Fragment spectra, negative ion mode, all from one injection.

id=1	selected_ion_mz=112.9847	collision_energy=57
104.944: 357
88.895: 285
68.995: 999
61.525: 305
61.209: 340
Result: [M-H]- of C2HF3O2; best candidate, uncertain: Trifluoroacetic acid, O=C(O)C(F)(F)F. Some main peaks are unassigned, so the spectrum may be mixed. RT 2.6 min.

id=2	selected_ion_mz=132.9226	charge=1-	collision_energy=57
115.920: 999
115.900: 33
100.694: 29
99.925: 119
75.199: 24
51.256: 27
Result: Probably not a sample metabolite as such: iron adduct ion, FeCHO4-. This scan alone may not settle the call. RT 2.6 min.

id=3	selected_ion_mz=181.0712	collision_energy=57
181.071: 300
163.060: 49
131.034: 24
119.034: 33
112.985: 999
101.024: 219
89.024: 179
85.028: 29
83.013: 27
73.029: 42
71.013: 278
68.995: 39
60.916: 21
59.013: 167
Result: [M-H]- of C6H14O6; probably Mannitol, OCC(O)C(O)C(O)C(O)CO or a near isomer. The spectrum may be mixed. RT 2.5 min.

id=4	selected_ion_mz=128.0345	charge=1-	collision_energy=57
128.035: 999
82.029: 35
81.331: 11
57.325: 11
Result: The ion is C5H6NO3-. This scan alone may not settle the call. RT 2.5 min.
Peak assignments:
- 128.035 C5H6NO3- precursor
- 82.029 C4H4NO- loss of CH2O2

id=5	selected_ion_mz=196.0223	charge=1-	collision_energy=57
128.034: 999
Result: Likely formula C5H7NO3 ([M-H+HCOONa]-, ion C6H7NNaO5-). This ion alone may not settle the call. RT 2.5 min.
Peak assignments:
- 128.034 C5H6NO3- loss of CHNaO2

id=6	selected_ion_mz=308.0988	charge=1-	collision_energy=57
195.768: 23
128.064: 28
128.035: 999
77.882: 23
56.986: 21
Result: Best ion formula, uncertain: C11H18NO9-. RT 2.6 min.
Candidates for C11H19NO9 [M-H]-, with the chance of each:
- NC(CCC(=O)OC1OC(CO)C(O)C(O)C1O)C(=O)O 0.43
- other 0.57
Peak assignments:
- 128.035 C5H6NO3- loss of C6H12O6

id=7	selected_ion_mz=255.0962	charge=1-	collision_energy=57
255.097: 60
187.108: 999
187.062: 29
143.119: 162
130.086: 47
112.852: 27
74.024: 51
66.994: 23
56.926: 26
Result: Likely formula C8H16N2O3 ([M-H+HCOONa]-, ion C9H16N2NaO5-). This ion alone may not settle the call. RT 2.5 min.
Peak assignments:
- 255.097 C9H16N2NaO5- precursor
- 187.108 C8H15N2O3- loss of CHNaO2
- 143.119 C7H15N2O- loss of C2HNaO4
- 130.086 C6H12NO2- loss of C3H4NNaO3
- 74.024 C2H4NO2- loss of C7H12NNaO3

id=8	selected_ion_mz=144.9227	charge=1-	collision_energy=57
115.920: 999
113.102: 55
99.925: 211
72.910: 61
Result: Probably not a sample metabolite as such: iron adduct ion, FeC2HO4-. This scan alone may not settle the call. RT 2.6 min.

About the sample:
MS platform: Thermo Q Exactive HF hybrid Orbitrap
Dose: 20 µM
Medium: Brain Heart Infusion
Material: bacterial growth medium
Run type: medium control
Sample metadata: factor: Ketoconazole; chromatography: HILIC; ACQUITY UPLC BEH Amide (150 x 2.1mm,1.7um)
Dataset: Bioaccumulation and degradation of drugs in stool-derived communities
